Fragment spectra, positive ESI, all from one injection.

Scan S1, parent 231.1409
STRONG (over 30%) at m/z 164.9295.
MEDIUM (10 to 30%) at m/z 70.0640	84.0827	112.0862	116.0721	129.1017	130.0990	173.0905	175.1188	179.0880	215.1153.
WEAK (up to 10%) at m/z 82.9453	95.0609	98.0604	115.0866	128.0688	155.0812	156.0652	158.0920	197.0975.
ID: No formula scored well. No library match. RT = 0.2 min

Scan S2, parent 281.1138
STRONG (over 30%) at m/z 146.0601 [C9H8NO+ (loss of C4H9NO4)]	188.0708 [C11H10NO2+ (loss of C2H7NO3)].
MEDIUM (10 to 30%) at m/z 118.0649 [C8H8N+ (loss of C5H9NO5)]	120.0804 [C8H10N+ (loss of C5H7NO5)]	144.0805 [C10H10N+ (loss of C3H7NO5)]	159.0919 [C10H11N2+ (loss of C3H6O5)].
WEAK (up to 10%) at m/z 132.0808 [C9H10N+ (loss of C4H7NO5)]	142.0641	143.0727	147.0632	170.0598 [C11H8NO+ (loss of C2H9NO4)]	189.0736	205.0971 [C11H13N2O2+ (loss of C2H4O3)].
ID: Ion formula probably C13H17N2O5+. RT = 1.1 min

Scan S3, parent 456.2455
STRONG (over 30%) at m/z 70.0658 [C4H8N+]	127.0863 [C6H11N2O+]	155.0818 [C7H11N2O2+]	215.1391 [C10H19N2O3+].
MEDIUM (10 to 30%) at m/z 86.0965 [C5H12N+]	110.0714 [C5H8N3+]	129.1015 [C6H13N2O+]	167.0820 [C8H11N2O2+]	169.1332 [C9H17N2O+]	171.0765 [C7H11N2O3+]	187.1073 [C8H15N2O3+]	216.1422	229.1548 [C11H21N2O3+].
WEAK (up to 10%) at m/z 72.0814 [C4H10N+]	84.0455	84.0810 [C5H10N+]	86.0605 [C4H8NO+]	102.0549 [C4H8NO2+]	116.0700 [C5H10NO2+]	128.0894	130.0499 [C5H8NO3+]	143.0813 [C6H11N2O2+]	181.0987	183.1128 [C9H15N2O2+]	183.1485 [C10H19N2O+]	185.1662	195.0771 [C9H11N2O3+]	197.1294 [C10H17N2O2+]	213.0872 [C9H13N2O4+]	217.1191 [C9H17N2O4+]	244.1281 [C10H18N3O4+]	244.1658 [C11H22N3O3+]	272.1605 [C12H22N3O4+ (loss of C8H12N2O3)]	286.1768 [C13H24N3O4+ (loss of C7H10N2O3)]	302.1700 [C13H24N3O5+ (loss of C7H10N2O2)]	399.2261.
ID: Ion C20H34N5O7+, likely [M+H]+ of C20H33N5O7; structure open. RT = 2.4 min.
Candidates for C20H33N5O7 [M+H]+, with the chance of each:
CC(C)C(NC(=O)C1CCCN1C(=O)C(CO)NC(=O)C1CCCN1C(=O)CN)C(=O)O (in silico) (0.17)
none of these (0.83)

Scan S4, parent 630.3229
STRONG (over 30%) at m/z 244.1296.
MEDIUM (10 to 30%) at m/z 147.0765 [C5H11N2O3+]	155.0818 [C7H11N2O2+]	229.1545 [C11H21N2O3+]	245.1317	255.1093 [C10H15N4O4+]	272.1356 [C10H18N5O4+]	391.1975 [C19H27N4O5+]	518.2394 [C28H32N5O5+ (loss of C2H12N2O3)]	614.2982	630.3262 [C30H44N7O8+ precursor].
WEAK (up to 10%) at m/z 70.0659 [C4H8N+]	86.0963 [C5H12N+]	120.0805 [C8H10N+]	127.0869 [C6H11N2O+]	129.1016 [C6H13N2O+]	171.0765 [C7H11N2O3+]	183.1232	213.0888 [C10H9N6+]	215.1386 [C10H19N2O3+]	217.1203	227.1075 [C15H15O2+]	240.1351 [C11H18N3O3+]	268.1295	325.1508 [C14H21N4O5+]	369.1925 [C20H25N4O3+]	375.1806	386.1498	387.2033 [C20H27N4O4+]	401.2038	403.1760	422.2025 [C19H28N5O6+]	484.2581	501.2129	592.2720	615.3015.
ID: Ion C30H44N7O8+, likely [M+H]+ of C30H43N7O8; structure open. Likely class: Polypeptides. RT = 2.6 min.
Candidates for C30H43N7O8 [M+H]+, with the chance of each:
NCCCCC(NC(=O)C1CCC(=O)N1)C(=O)NC(Cc1ccccc1)C(=O)N1CCCC1C(=O)NC(CCC(N)=O)C(=O)O (in silico) (0.23)
none of these (0.77)

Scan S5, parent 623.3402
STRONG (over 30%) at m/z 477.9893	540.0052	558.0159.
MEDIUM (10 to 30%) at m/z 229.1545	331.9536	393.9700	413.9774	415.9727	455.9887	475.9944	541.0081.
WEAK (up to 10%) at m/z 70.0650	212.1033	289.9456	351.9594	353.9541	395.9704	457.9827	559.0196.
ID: Ion formula probably C29H47N6O9+. This spectrum alone may not be enough to confirm it. RT = 3.5 min

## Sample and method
Sample origin: Bacteroides thetaiotaomicron
Acquired on: impact HD
Sample metadata: extract: methanol-water (1:1); treatment: reference chemical compound mix; material: bacterial culture; medium: diluted BHI; time: 48 h; setting: anaerobic; strain: VPI-5482
Project: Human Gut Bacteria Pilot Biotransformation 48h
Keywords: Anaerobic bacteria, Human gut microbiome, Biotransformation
